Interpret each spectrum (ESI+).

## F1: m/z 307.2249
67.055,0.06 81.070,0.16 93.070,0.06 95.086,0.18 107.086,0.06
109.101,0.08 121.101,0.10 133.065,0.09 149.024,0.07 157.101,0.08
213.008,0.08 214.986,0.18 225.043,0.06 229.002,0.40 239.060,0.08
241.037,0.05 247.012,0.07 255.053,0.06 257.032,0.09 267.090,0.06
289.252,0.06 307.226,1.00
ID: Ion formula C17H32NaO3+; adduct and structure open. Another ion of the same compound would help confirm this. tR 11.3 min.

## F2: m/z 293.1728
67.055,0.05[C5H7+] 69.070,0.03[C5H9+] 79.055,0.02[C6H7+] 81.070,0.08[C6H9+] 91.055,0.02[C7H7+]
93.070,0.05[C7H9+] 95.049,0.07[C6H7O+] 95.086,0.05[C7H11+] 99.044,0.04[C5H7O2+] 99.081,0.02[C6H11O+]
107.086,0.02[C8H11+] 109.102,0.02[C8H13+] 121.065,0.02[C8H9O+] 121.101,0.02 133.101,0.03[C10H13+]
135.117,0.04[C10H15+] 137.096,0.02[C9H13O+] 139.075,0.02[C8H11O2+] 145.101,0.02[C11H13+] 161.096,0.04[C11H13O+]
275.201,0.12 293.173,1.00[C15H26NaO4+ precursor]
ID: C15H26NaO4+; most likely C15H26O4 as [M+Na]+. No structure assigned. tR 9.9 min.

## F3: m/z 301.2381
57.070,0.48[C4H9+] 67.055,0.37[C5H7+] 69.070,0.43[C5H9+] 71.086,0.29[C5H11+] 81.070,0.87[C6H9+]
83.086,0.50[C6H11+] 85.101,0.23[C6H13+] 93.070,0.21[C7H9+] 95.086,0.93[C7H11+] 97.101,0.41[C7H13+]
107.086,0.27[C8H11+] 109.101,0.62[C8H13+] 121.101,0.50 123.117,0.31[C9H15+] 135.117,0.46[C10H15+]
149.133,0.42[C11H17+] 163.148,0.26[C12H19+] 219.211,0.43[C16H27+ loss of CH6O4] 237.221,0.31[C16H29O+ loss of CH2O2 + H2O] 265.217,0.21[C17H29O2+ loss of 2 H2O]
283.227,0.21[C17H31O3+ loss of H2O] 301.238,1.00[C17H33O4+ precursor]
ID: [M+H]+ of C17H32O4; a weak lead is Heptadecanedioic acid, O=C(O)CCCCCCCCCCCCCCCC(=O)O or something close to it. tR 11.0 min.
Chance of each structure for C17H32O4 [M+H]+: Heptadecanedioic acid, O=C(O)CCCCCCCCCCCCCCCC(=O)O (0.28); something else (0.72)

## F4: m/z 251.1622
67.055,0.18[C5H7+] 81.070,0.19[C6H9+] 83.086,0.04[C6H11+] 85.065,0.02[C5H9O+] 91.054,0.02[C7H7+]
93.070,0.04[C7H9+] 95.086,0.17[C7H11+] 97.065,0.02[C6H9O+] 97.101,0.01[C7H13+] 99.080,0.02[C6H11O+]
107.086,0.02[C8H11+] 109.101,0.09[C8H13+] 121.102,0.02 123.117,0.03[C9H15+] 125.096,0.02[C8H13O+]
133.101,0.05[C10H13+] 135.117,0.03[C10H15+] 145.101,0.02[C11H13+] 151.112,0.03[C10H15O+] 209.945,0.03
251.162,1.00[C13H24NaO3+ precursor]
ID: C13H24NaO3+; most likely C13H24O3 as [M+Na]+. No structure assigned. Another ion of the same compound would help confirm this. tR 9.5 min.

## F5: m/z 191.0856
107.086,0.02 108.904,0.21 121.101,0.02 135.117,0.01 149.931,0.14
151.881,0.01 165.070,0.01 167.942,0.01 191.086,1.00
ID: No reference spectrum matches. No confident formula. tR 11.0 min.

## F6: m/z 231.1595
57.070,0.06[C4H9+] 67.055,0.09[C5H7+] 69.070,0.32[C5H9+] 79.054,0.09[C6H7+] 81.070,0.12[C6H9+]
83.086,0.09[C6H11+] 85.065,0.07[C5H9O+] 93.070,0.14[C7H9+] 95.086,0.13[C7H11+] 97.065,0.21[C6H9O+]
97.101,0.06[C7H13+] 107.086,0.22[C8H11+] 109.101,0.08[C8H13+] 111.117,0.07[C8H15+] 121.101,0.10
125.096,0.07[C8H13O+] 135.117,1.00[C10H15+ loss of C2H8O4] 145.102,0.09[C11H13+ loss of CH10O4] 153.128,0.73[C10H17O+ loss of C2H6O3] 163.112,0.21[C11H15O+ loss of CH8O3]
185.154,0.06[C11H21O2+ loss of CH2O2] 231.159,0.60[C12H23O4+ precursor]
ID: [M+H]+ of C12H22O4; a weak lead is 11-methoxy-11-oxoundecanoic acid, COC(=O)CCCCCCCCCC(=O)O or something close to it. tR 9.4 min.
Chance of each structure for C12H22O4 [M+H]+: 11-methoxy-11-oxoundecanoic acid, COC(=O)CCCCCCCCCC(=O)O (0.22); Dodecanedioic acid, O=C(O)CCCCCCCCCCC(=O)O (0.13); something else (0.65)

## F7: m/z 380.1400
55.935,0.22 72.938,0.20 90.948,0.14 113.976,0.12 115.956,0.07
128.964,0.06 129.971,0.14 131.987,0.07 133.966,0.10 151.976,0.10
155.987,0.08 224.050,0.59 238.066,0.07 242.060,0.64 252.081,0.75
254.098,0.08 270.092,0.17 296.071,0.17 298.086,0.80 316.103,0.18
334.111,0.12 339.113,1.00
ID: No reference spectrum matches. Tentative formulas, best first: C24H18N3O2+ 0.39. tR 9.2 min.

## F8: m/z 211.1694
55.055,0.09[C4H7+] 67.055,0.23[C5H7+] 69.070,0.18[C5H9+] 71.050,0.10[C4H7O+] 79.054,0.07[C6H7+]
81.070,0.38[C6H9+] 83.086,0.29[C6H11+] 93.070,0.16[C7H9+] 95.086,0.62[C7H11+] 97.065,0.07[C6H9O+]
107.086,0.12[C8H11+] 109.101,0.34[C8H13+] 111.080,0.08[C7H11O+] 111.985,0.07 119.086,0.07
128.951,1.00 133.101,0.08[C10H13+ loss of C3H10O2] 135.117,0.21[C10H15+ loss of C3H8O2] 146.961,0.37 169.977,0.07
175.148,0.23[C13H19+ loss of 2 H2O] 211.169,0.14[C13H23O2+ precursor]
ID: Ion formula C13H23O2+; adduct and structure open. tR 9.5 min.

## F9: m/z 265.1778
57.070,0.05[C4H9+] 67.055,0.09[C5H7+] 69.070,0.10[C5H9+] 79.054,0.05[C6H7+] 81.070,0.25[C6H9+]
83.086,0.13[C6H11+] 93.070,0.08[C7H9+] 95.086,0.33[C7H11+] 97.065,0.09[C6H9O+] 97.101,0.08[C7H13+]
107.086,0.08[C8H11+] 109.101,0.18[C8H13+] 121.102,0.16 123.117,0.07[C9H15+] 133.102,0.06[C10H13+]
135.117,0.16[C10H15+] 147.118,0.06[C11H15+] 149.133,0.07[C11H17+] 151.148,0.04[C11H19+] 247.206,0.06
247.242,0.07 265.178,1.00[C14H26NaO3+ precursor]
ID: Best ion formula, uncertain: C14H26NaO3+. tR 10.4 min.

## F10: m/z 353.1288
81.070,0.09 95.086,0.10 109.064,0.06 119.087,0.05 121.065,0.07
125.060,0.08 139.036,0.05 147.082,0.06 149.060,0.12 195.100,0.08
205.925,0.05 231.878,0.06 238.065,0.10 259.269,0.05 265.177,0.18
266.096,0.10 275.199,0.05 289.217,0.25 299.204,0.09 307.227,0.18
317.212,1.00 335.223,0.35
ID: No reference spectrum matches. No confident formula. By mass alone: 125.060 C7H9O2+, 121.065 C8H9O+, 95.086 C7H11+, 81.070 C6H9+. tR 9.9 min.

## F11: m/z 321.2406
55.055,0.03[C4H7+] 57.070,0.04[C4H9+] 67.055,0.38[C5H7+] 69.070,0.06[C5H9+] 81.070,0.40[C6H9+]
83.086,0.07[C6H11+] 93.070,0.06[C7H9+] 95.086,0.43[C7H11+] 97.101,0.07[C7H13+] 107.086,0.05[C8H11+]
109.101,0.20[C8H13+] 111.117,0.03[C8H15+] 121.101,0.04 123.117,0.13[C9H15+] 135.116,0.04[C10H15+]
137.132,0.05[C10H17+] 147.117,0.03[C11H15+] 175.148,0.03[C13H19+] 233.208,0.07 257.084,0.06
263.197,0.04 321.240,1.00[C18H34NaO3+ precursor]
ID: C18H34NaO3+; most likely C18H34O3 as [M+Na]+. No structure assigned. Another ion of the same compound would help confirm this. tR 11.2 min.

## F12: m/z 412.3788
57.070,0.04[C4H9+] 62.061,0.10[C2H8NO+] 84.081,0.03[C5H10N+] 85.065,0.06[C5H9O+] 102.091,0.14[C5H12NO+]
123.117,0.06[C9H15+] 158.960,0.03 255.232,0.55[C16H31O2+] 272.259,0.12[C16H34NO2+] 312.290,0.74[C19H38NO2+]
371.137,0.07 412.379,1.00[C25H50NO3+ precursor]
ID: C25H50NO3+; most likely C25H49NO3 as [M+H]+. No structure assigned. tR 10.1 min.
Chance of each structure for C25H49NO3 [M+H]+: CCCCCCCCCCCCCC(=O)OCCN1C(C)(C)CC(O)CC1(C)C (in silico) (0.18); something else (0.82)

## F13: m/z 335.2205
67.055,0.03[C5H7+] 69.070,0.04[C5H9+] 81.070,0.03[C6H9+] 91.888,0.03 93.070,0.05[C7H9+]
95.086,0.09[C7H11+] 107.085,0.04[C8H11+] 109.101,0.07[C8H13+] 111.044,0.07[C6H7O2+] 119.086,0.03[C9H11+]
121.101,0.04 125.060,0.03[C7H9O2+] 135.117,0.04[C10H15+] 178.145,0.03 179.203,0.03
271.340,0.02 275.201,0.11[C18H27O2+ loss of H5NaO2] 279.232,0.05 289.216,0.06 307.226,0.18
317.211,0.15 335.220,1.00[C18H32NaO4+ precursor]
ID: Best ion formula, uncertain: C18H32NaO4+. Another ion of the same compound would help confirm this. tR 10.2 min.

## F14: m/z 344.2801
67.055,0.16[C5H7+] 74.097,0.12 81.070,0.28[C6H9+] 83.086,0.14[C6H11+] 93.070,0.11[C7H9+]
95.086,0.34[C7H11+] 107.086,0.12[C8H11+] 109.101,0.21[C8H13+] 111.044,0.16[C6H7O2+] 121.101,0.22
135.117,0.13[C10H15+] 149.133,0.11[C11H17+] 245.226,0.16 263.201,0.14[C17H27O2+ loss of C2H11NO2] 280.236,0.12
281.248,1.00[C18H33O2+ loss of CH5NO2] 291.232,0.12[C19H31O2+ loss of 2 H2O + NH3] 299.221,0.39[C17H31O4+ loss of C2H7N] 308.231,0.41 308.267,0.19
309.243,0.26[C19H33O3+ loss of H2O + NH3] 326.241,0.25
ID: C19H38NO4+; most likely C19H34O4 as [M+NH4]+. No structure assigned. tR 10.8 min.

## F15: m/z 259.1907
55.055,0.10[C4H7+] 57.070,0.13[C4H9+] 67.055,0.16[C5H7+] 69.070,0.24[C5H9+] 81.070,0.32[C6H9+]
83.086,0.22[C6H11+] 93.070,0.12[C7H9+] 95.086,0.46[C7H11+] 97.065,0.13[C6H9O+] 97.101,0.23[C7H13+]
107.086,0.22[C8H11+] 109.101,0.16[C8H13+] 111.081,0.12[C7H11O+] 121.101,0.41 125.096,0.14[C8H13O+]
135.117,0.15[C10H15+] 139.112,0.16[C9H15O+] 177.164,0.59[C13H21+ loss of CH6O4] 187.148,0.28[C14H19+ loss of H8O4] 195.175,0.34[C13H23O+ loss of CH2O2 + H2O]
241.180,0.23[C14H25O3+ loss of H2O] 259.191,1.00[C14H27O4+ precursor]
ID: Likely Tetradecanedioic acid, O=C(O)CCCCCCCCCCCCC(=O)O or a close isomer (C14H26O4, [M+H]+). Likely class: Fatty Acyls. tR 9.9 min.
Chance of each structure for C14H26O4 [M+H]+: Tetradecanedioic acid, O=C(O)CCCCCCCCCCCCC(=O)O (0.71); something else (0.29)

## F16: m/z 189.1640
67.055,0.02[C5H7+] 69.070,0.02[C5H9+] 79.055,0.03[C6H7+] 81.070,0.09[C6H9+] 83.086,0.01[C6H11+]
91.054,0.05[C7H7+ loss of C7H14] 93.070,0.06[C7H9+ loss of C7H12] 95.086,0.14[C7H11+ loss of C7H10] 105.070,0.05[C8H9+ loss of C6H12] 106.905,0.18
107.086,0.16[C8H11+ loss of C6H10] 109.101,0.03[C8H13+ loss of C6H8] 119.086,0.07[C9H11+ loss of C5H10] 121.101,0.06 133.101,0.17[C10H13+ loss of C4H8]
147.117,0.10[C11H15+ loss of C3H6] 147.931,0.12 148.018,0.01 156.969,0.01 161.132,0.06[C12H17+ loss of C2H4]
166.030,0.02 189.164,1.00[C14H21+ precursor]
ID: Ion formula C14H21+; adduct and structure open. tR 10.3 min.

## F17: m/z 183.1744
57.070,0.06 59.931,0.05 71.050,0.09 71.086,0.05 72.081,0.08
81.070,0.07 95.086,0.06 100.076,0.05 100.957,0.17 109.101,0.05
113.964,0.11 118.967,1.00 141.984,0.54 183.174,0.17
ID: Best ion formula, uncertain: C12H23O+. May be an in-source fragment. Much of the strong signal is not assigned to this ion. tR 10.5 min.

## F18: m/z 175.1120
119.086,0.03[C9H11+ loss of C3H4O] 133.101,0.04[C10H13+ loss of C2H2O] 142.078,0.15[C11H10+•] 157.101,0.63[C12H13+ loss of H2O] 175.112,1.00[C12H15O+ precursor]
ID: C12H15O+; most likely C12H14O as [M+H]+. No structure assigned. tR 9.7 min.

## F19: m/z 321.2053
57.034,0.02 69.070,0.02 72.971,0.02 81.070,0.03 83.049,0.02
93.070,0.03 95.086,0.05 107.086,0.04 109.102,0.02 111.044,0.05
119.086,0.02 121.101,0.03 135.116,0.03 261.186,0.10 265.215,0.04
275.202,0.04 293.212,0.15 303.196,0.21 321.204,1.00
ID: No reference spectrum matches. Tentative formulas, best first: C19H29O4+ 0.89. Top candidate: [M+H]+ of C19H28O4. If C19H29O4+: main product ions: 303.196 C19H27O3+, 293.212 C18H29O3+, 275.202 C18H27O2+, 261.186 C17H25O2+, 135.116 C10H15+, 119.086 C9H11+, 111.044 C6H7O2+, 109.102 C8H13+, 107.086 C8H11+, 95.086 C7H11+, 93.070 C7H9+, 83.049 C5H7O+, 81.070 C6H9+, 69.070 C5H9+, 57.034 C3H5O+. Precursor loses CO to 293.212. tR 9.7 min.

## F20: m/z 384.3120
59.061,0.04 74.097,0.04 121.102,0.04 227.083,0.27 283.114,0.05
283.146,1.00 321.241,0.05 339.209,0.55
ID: Best ion formula, uncertain: C22H42NO4+. Another ion of the same compound would help confirm this. Much of the strong signal is not assigned to this ion. tR 11.3 min.

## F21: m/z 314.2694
67.055,0.08[C5H7+] 79.055,0.10[C6H7+] 81.070,0.26[C6H9+] 85.065,0.10[C5H9O+] 95.086,0.28[C7H11+]
96.089,0.10 97.065,0.08[C6H9O+] 105.070,0.10[C8H9+] 107.086,0.08[C8H11+] 109.101,0.25[C8H13+]
121.101,0.10 133.102,0.11[C10H13+] 135.117,0.14[C10H15+] 161.133,0.08[C12H17+] 251.201,0.44[C16H27O2+ loss of C2H9NO]
261.220,0.10 269.211,0.39[C16H29O3+ loss of C2H7N] 273.144,0.37 278.220,0.09 279.232,1.00[C18H31O2+ loss of H2O + NH3]
296.231,0.24 314.271,0.25[C18H36NO3+ precursor]
ID: C18H36NO3+; most likely C18H32O3 as [M+NH4]+. No structure assigned. tR 10.8 min.

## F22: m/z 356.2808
67.055,0.07[C5H7+] 74.097,1.00[C4H12N+] 81.070,0.12[C6H9+] 88.025,0.06 95.086,0.10[C7H11+]
96.089,0.08 103.864,0.06 107.085,0.07[C8H11+] 109.101,0.09[C8H13+] 121.101,0.09
122.104,0.07 131.086,0.06[C10H11+] 275.202,0.18[C18H27O2+ loss of C2H11NO2] 292.234,0.08 293.212,0.28[C18H29O3+ loss of C2H9NO]
302.220,0.11 311.222,0.23[C18H31O4+ loss of C2H7N] 315.196,0.11 320.230,0.32 320.266,0.14
338.242,0.10 356.281,0.16[C20H38NO4+ precursor]
ID: Best ion formula, uncertain: C20H38NO4+. A better scan would help confirm this. tR 10.9 min.

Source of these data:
MS platform: Q Exactive
Study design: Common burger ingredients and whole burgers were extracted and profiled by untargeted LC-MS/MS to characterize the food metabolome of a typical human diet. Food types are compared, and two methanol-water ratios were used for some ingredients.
Run type: blank
Method: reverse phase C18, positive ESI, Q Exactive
Study: Burger ingredients common human diet
Tags: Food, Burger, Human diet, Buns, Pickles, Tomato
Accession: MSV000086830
